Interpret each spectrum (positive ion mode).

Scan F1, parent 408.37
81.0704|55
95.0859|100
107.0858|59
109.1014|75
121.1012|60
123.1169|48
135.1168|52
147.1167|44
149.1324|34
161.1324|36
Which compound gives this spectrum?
Tentative composition C30H47+. What was isolated is the M+1 isotope of that ion. It comes off at 8.4 min.

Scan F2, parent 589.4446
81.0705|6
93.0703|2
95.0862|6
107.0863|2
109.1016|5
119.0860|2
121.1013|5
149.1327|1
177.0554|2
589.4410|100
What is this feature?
Small ions: 119.0860 C9H11+, 109.1016 C8H13+, 107.0863 C8H11+, 95.0862 C7H11+, 93.0703 C7H9+, 81.0705 C6H9+. It comes off at 8.4 min.

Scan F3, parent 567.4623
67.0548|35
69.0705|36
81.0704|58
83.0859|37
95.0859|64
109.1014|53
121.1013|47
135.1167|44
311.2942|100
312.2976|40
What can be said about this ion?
Small ions: 109.1014 C8H13+, 95.0859 C7H11+, 83.0859 C6H11+, 81.0704 C6H9+, 69.0705 C5H9+, 67.0548 C5H7+. It comes off at 8.4 min.

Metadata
Sample origin: Euphorbiaceae
MS platform: Q-Exactive Plus
Preparation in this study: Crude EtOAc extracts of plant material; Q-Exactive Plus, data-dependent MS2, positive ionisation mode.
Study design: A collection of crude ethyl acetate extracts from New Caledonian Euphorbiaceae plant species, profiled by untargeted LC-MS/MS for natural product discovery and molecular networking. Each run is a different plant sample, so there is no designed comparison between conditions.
Setting: New Caledonia
Extract: ethyl acetate
Method: Q-Exactive Plus, ddMS2, positive mode
Material: plant crude extract
Study: New Caledonian Euphorbiaceae part1
Tags: euphorbiaceae, new-caledonia
Repository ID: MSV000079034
